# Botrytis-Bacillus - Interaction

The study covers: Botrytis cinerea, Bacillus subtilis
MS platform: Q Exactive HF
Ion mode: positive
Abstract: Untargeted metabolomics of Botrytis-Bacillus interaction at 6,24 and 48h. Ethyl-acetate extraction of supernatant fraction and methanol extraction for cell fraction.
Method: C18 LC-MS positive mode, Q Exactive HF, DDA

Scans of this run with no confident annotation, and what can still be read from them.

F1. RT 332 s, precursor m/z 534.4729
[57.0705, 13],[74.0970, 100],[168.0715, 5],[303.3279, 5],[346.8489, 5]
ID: By mass alone: 74.0970 C4H12N+. Candidate ion formulas, none certain: C30H64NO6+ (50% of fragment height).

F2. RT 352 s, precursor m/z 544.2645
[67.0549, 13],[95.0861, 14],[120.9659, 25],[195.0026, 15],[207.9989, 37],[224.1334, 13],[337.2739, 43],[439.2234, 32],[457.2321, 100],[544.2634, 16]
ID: Composition C24H44NNaO9P+; not identified further. Likely class: Glycerophospholipids. Confidence 0.99.
Annotated peaks: 67.0549: C5H7+ | 95.0861: C7H11+ | 195.0026: C3H9NaO6P+ | 207.9989: C3H8NNaO6P+ | 337.2739: C21H37O3+ | 439.2234: C21H37NaO6P+ | 544.2634: C24H44NNaO9P+ precursor

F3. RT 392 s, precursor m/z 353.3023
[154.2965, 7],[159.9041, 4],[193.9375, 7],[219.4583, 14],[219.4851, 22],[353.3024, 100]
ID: Composition C20H42NaO3+; not identified further. This ion alone may not settle the call.

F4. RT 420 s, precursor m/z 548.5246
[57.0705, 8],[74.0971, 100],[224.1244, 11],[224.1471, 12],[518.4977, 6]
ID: By mass alone: 74.0971 C4H12N+, 57.0705 C4H9+.
